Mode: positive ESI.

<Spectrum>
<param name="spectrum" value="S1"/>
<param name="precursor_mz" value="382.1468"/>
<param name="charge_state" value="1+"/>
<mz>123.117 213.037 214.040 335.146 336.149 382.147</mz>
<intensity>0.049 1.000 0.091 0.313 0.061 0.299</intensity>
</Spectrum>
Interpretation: Tentative composition C16H25NNaO8+. Elutes at 298 s.
Peaks:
  123.117: C9H15+
  213.037: C7H10NaO6+ loss of C9H15NO2
  382.147: C16H25NNaO8+ (precursor)

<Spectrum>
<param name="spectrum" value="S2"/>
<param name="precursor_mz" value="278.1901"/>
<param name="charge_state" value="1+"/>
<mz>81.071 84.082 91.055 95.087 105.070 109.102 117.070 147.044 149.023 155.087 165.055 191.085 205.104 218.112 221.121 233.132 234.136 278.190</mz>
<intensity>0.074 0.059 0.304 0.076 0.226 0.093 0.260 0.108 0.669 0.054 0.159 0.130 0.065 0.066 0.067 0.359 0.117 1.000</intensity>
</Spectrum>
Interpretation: Ion formula C20H24N+; adduct and structure open. Elutes at 306 s.
Peaks:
  91.055: C7H7+ loss of C13H17N
  105.070: C8H9+ loss of C12H15N
  109.102: C8H13+ loss of C12H11N
  117.070: C9H9+ loss of C11H15N
  191.085: C15H11+ loss of C5H13N
  233.132: C18H17+ loss of C2H7N
  278.190: C20H24N+ (precursor)

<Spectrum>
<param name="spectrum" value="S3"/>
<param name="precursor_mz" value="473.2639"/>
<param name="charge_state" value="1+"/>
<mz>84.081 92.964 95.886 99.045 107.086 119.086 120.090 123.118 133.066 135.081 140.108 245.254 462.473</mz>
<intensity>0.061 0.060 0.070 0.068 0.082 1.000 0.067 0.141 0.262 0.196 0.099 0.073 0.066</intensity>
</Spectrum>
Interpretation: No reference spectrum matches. Formula: undetermined. Small ions: 135.081 C9H11O+, 119.086 C9H11+, 107.086 C8H11+, 84.081 C5H10N+. Elutes at 293 s.

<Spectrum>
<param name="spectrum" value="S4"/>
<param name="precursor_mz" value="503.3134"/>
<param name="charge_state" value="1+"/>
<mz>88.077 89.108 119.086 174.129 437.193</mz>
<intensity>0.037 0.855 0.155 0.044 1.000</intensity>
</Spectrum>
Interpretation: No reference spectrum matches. Formula: undetermined. Small ions: 119.086 C9H11+, 89.108 C4H13N2+. Elutes at 296 s.

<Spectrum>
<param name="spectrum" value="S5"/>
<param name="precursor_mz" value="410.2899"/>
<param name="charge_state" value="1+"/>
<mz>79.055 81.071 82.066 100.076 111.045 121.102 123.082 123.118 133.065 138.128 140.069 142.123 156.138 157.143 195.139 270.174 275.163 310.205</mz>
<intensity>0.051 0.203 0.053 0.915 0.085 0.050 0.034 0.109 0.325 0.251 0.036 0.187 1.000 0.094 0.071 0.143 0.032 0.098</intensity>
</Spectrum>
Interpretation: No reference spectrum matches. Formula: undetermined. Small ions: 138.128 C9H16N+, 121.102 C9H13+, 100.076 C5H10NO+, 82.066 C5H8N+, 79.055 C6H7+. Elutes at 300 s.

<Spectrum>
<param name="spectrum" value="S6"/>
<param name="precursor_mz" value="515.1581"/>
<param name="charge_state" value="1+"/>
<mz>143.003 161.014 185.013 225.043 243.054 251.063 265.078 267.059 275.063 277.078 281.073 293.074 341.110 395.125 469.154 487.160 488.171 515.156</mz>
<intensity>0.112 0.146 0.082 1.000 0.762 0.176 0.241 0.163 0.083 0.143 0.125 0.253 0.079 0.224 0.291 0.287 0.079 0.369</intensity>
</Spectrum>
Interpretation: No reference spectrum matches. Formula: undetermined. Neutral losses: CH2O2 to 469.154. Elutes at 279 s.

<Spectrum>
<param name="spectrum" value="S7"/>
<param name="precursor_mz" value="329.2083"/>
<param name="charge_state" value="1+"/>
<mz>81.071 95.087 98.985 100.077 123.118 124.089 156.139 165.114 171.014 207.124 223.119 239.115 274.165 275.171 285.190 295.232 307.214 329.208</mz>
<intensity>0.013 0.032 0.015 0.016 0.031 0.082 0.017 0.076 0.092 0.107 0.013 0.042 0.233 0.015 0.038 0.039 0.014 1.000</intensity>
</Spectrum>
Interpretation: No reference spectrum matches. Formula: undetermined. Small ions: 156.139 C9H18NO+. Elutes at 309 s.

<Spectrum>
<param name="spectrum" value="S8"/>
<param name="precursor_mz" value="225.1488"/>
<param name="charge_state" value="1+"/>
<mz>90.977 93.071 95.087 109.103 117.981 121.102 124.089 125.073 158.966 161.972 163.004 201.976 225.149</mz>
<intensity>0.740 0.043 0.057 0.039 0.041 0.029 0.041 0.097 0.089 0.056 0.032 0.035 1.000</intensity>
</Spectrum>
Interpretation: Tentative composition C13H21O3+. This spectrum alone may not be enough to confirm it. Elutes at 281 s.

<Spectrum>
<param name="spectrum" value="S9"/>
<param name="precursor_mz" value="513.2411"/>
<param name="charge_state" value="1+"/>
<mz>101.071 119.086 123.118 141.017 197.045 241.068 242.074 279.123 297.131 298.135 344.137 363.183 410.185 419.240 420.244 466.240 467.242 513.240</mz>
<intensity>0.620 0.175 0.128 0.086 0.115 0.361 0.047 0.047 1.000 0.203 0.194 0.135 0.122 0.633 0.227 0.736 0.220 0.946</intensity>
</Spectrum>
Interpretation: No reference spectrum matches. Formula: undetermined. Small ions: 119.086 C9H11+, 101.071 C4H9N2O+. Elutes at 302 s.

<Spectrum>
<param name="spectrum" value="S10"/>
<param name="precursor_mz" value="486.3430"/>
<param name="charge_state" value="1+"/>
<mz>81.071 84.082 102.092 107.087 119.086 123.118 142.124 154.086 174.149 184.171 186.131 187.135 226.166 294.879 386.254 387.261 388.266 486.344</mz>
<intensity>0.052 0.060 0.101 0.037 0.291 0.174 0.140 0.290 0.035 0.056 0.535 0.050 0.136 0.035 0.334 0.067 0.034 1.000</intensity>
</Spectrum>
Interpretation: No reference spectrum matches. Ranked ion formulas (unconfirmed): C27H52NO2S2+ (score 0.44, explains 51%). Small ions: 174.149 C9H20NO2+, 119.086 C9H11+, 84.082 C5H10N+. Elutes at 306 s.

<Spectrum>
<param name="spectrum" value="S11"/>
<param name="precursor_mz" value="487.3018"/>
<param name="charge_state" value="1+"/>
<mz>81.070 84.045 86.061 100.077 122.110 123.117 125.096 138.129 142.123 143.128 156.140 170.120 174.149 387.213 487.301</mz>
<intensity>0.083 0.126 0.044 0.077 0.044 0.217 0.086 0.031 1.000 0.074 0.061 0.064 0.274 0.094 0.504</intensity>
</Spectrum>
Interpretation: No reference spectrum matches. Ranked ion formulas (unconfirmed): C24H43N2O8+ (score 0.25, explains 62%). Small ions: 123.117 C9H15+, 84.045 C4H6NO+, 81.070 C6H9+. Elutes at 300 s.

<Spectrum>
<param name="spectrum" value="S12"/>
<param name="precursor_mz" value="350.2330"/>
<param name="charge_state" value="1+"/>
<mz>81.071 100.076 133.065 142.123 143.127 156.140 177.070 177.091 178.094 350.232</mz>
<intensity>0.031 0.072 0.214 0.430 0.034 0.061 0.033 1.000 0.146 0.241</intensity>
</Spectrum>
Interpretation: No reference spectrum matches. Ranked ion formulas (unconfirmed): C20H32NO4+ (score 0.85, explains 60%). If C20H32NO4+: fragment formulas: 177.091 C11H13O2+, 142.123 C8H16NO+, 133.065 C9H9O+, 100.076 C5H10NO+. Elutes at 295 s.

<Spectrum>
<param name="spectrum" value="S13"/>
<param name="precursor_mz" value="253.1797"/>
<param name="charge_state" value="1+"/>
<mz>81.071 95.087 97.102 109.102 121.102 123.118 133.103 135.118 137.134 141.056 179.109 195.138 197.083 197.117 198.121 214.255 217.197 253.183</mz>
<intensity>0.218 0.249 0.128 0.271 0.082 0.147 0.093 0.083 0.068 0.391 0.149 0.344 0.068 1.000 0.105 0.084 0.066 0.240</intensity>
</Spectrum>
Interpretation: C15H25O3+; most likely C15H24O3 as [M+H]+. No structure assigned. Elutes at 305 s.
Peaks:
  97.102: C7H13+ loss of C8H12O3
  109.102: C8H13+ loss of C7H12O3
  121.102: C9H13+ loss of C6H12O3
  135.118: C10H15+ loss of C5H10O3
  137.134: C10H17+ loss of C5H8O3
  195.138: C12H19O2+ loss of C3H6O
  197.117: C11H17O3+ loss of C4H8
  253.183: C15H25O3+ (precursor)

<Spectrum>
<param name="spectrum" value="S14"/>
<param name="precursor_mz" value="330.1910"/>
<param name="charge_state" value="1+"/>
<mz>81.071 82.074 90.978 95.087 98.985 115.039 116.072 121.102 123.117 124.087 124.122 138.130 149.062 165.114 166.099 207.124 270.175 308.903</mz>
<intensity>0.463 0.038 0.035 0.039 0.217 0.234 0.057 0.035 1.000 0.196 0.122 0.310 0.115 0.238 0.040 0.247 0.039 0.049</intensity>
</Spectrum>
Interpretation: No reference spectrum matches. Formula: undetermined. Small ions: 124.087 C6H10N3+, 123.117 C9H15+, 115.039 C5H7O3+, 81.071 C6H9+. Elutes at 282 s.

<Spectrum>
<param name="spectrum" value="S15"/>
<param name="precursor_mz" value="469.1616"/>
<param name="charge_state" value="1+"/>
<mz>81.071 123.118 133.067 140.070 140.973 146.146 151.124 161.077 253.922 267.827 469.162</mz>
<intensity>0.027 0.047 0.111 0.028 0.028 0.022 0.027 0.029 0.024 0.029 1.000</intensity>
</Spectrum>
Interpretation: Tentative composition C24H30KO7+. This ion alone may not settle the call. Elutes at 279 s.

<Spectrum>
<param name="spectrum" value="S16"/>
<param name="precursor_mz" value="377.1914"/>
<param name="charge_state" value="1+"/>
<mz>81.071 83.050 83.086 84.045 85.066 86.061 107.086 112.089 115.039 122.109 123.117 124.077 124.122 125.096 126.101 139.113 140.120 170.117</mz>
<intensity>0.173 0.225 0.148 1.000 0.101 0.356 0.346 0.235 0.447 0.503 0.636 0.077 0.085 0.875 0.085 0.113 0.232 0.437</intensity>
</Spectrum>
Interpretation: Tentative composition C16H29N2O8+. This spectrum alone may not be enough to confirm it. Elutes at 299 s.
Peaks:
  83.050: C5H7O+
  83.086: C6H11+
  84.045: C4H6NO+
  86.061: C4H8NO+
  107.086: C8H11+
  115.039: C5H7O3+
  123.117: C9H15+
  125.096: C8H13O+
  170.117: C9H16NO2+

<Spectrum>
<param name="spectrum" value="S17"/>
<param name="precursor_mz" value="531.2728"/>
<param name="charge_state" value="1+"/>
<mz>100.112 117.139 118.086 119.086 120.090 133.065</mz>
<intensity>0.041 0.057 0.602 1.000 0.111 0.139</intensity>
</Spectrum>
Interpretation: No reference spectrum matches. Formula: undetermined. Small ions: 119.086 C9H11+, 118.086 C5H12NO2+, 117.139 C6H17N2+. Elutes at 294 s.

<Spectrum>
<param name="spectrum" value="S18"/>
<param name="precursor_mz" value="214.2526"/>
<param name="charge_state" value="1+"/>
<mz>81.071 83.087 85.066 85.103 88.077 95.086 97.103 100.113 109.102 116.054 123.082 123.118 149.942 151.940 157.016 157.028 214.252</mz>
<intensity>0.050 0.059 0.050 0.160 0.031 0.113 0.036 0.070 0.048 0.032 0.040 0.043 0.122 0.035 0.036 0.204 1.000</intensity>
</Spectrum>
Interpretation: Tentative composition C14H32N+. Elutes at 303 s.

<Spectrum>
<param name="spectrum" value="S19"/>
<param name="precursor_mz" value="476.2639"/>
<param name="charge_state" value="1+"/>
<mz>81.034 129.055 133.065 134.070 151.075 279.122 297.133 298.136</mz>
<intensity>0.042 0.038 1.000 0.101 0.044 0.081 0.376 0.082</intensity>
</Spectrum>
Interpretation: Tentative composition C26H38NO7+. Elutes at 278 s.
Peaks:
  81.034: C5H5O+
  133.065: C9H9O+
  151.075: C9H11O2+
  279.122: C15H19O5+ loss of C11H19NO2
  297.133: C15H21O6+ loss of C11H17NO

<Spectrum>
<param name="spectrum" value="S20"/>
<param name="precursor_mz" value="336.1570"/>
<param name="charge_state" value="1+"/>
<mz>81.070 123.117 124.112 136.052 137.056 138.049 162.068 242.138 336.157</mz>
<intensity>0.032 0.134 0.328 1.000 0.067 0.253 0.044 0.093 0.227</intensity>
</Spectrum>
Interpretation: Tentative composition C15H27ClNO5+. Elutes at 285 s.
Ranked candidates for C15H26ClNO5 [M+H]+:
  CC1(C)CC(OC(=O)CCC(=O)O)CC(C)(C)N1OCCCl (in silico), p=0.15
  something else, p=0.85
Peaks:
  123.117: C9H15+
  124.112: C8H14N+
  136.052: C5H11ClNO+
  162.068: C7H13ClNO+ loss of C8H14O4
  242.138: C12H20NO4+ loss of C3H7ClO
  336.157: C15H27ClNO5+ (precursor)

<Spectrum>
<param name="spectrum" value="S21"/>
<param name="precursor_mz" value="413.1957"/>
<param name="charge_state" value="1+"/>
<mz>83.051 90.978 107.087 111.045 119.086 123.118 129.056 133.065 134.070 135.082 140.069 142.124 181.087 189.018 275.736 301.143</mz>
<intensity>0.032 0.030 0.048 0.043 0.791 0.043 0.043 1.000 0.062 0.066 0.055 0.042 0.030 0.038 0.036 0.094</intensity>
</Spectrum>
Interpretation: C24H29O6+; most likely C24H28O6 as [M+H]+. No structure assigned. Elutes at 280 s.
Peaks:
  107.087: C8H11+
  111.045: C6H7O2+
  119.086: C9H11+
  129.056: C6H9O3+
  133.065: C9H9O+
  135.082: C9H11O+
  301.143: C18H21O4+ loss of C6H8O2

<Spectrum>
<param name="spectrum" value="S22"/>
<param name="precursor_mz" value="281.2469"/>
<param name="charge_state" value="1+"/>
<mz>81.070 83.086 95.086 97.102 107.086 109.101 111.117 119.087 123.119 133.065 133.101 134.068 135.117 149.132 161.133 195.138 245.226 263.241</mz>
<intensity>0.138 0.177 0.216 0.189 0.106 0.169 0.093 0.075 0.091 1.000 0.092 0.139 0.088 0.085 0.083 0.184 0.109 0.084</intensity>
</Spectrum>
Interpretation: Ion formula C18H33O2+; adduct and structure open. Elutes at 309 s.
Peaks:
  81.070: C6H9+
  83.086: C6H11+ loss of C12H22O2
  95.086: C7H11+ loss of C11H22O2
  97.102: C7H13+ loss of C11H20O2
  107.086: C8H11+ loss of C10H22O2
  109.101: C8H13+ loss of C10H20O2
  111.117: C8H15+ loss of C10H18O2
  133.101: C10H13+ loss of C8H20O2
  135.117: C10H15+ loss of C8H18O2
  149.132: C11H17+ loss of C7H16O2
  195.138: C12H19O2+ loss of C6H14
  245.226: C18H29+ loss of 2 H2O

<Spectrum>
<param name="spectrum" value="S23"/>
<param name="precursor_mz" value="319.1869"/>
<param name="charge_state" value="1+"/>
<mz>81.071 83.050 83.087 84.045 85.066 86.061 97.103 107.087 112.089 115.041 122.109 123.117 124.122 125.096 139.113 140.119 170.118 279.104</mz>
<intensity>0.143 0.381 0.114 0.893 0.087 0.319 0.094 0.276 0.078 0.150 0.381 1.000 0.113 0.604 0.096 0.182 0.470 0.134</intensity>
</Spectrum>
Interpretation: C14H27N2O6+; most likely C14H23NO6 as [M+NH4]+. No structure assigned. Likely class: Fatty Acyls. This ion alone may not settle the call. Elutes at 298 s.
Peaks:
  83.050: C5H7O+
  84.045: C4H6NO+
  85.066: C5H9O+
  86.061: C4H8NO+
  123.117: C9H15+ loss of C5H12N2O6
  125.096: C8H13O+ loss of C6H14N2O5
  170.118: C9H16NO2+ loss of C5H11NO4

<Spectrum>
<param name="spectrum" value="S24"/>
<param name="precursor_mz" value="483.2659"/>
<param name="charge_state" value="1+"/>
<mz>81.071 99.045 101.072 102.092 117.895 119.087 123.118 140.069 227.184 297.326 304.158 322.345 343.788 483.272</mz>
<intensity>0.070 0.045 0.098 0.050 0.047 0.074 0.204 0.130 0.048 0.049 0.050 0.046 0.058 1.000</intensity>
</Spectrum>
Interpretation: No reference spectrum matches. Formula: undetermined. Small ions: 101.072 C4H9N2O+, 99.045 C5H7O2+, 81.071 C6H9+. Elutes at 306 s.

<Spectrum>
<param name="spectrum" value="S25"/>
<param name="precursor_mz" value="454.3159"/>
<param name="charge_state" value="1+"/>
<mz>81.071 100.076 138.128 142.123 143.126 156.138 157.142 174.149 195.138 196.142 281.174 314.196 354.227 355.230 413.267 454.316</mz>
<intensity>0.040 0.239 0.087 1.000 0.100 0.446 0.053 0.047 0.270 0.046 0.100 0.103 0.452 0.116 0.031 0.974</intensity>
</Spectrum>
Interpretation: C25H44NO6+; most likely C25H43NO6 as [M+H]+. No structure assigned. Elutes at 305 s.
Peaks:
  81.071: C6H9+
  100.076: C5H10NO+
  138.128: C9H16N+
  142.123: C8H16NO+
  156.138: C9H18NO+
  174.149: C9H20NO2+
  195.138: C12H19O2+
  281.174: C16H25O4+ loss of C9H19NO2
  314.196: C16H28NO5+ loss of C9H16O
  354.227: C19H32NO5+ loss of C6H12O
  454.316: C25H44NO6+ (precursor)

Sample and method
Source: Homo sapiens
Instrument: Q Exactive
Preparation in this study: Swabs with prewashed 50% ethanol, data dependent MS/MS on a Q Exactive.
Material: skin or object surface swab
Extract: 50% ethanol swab
Dataset: MS Group 4 Person 4.1 through 4.4
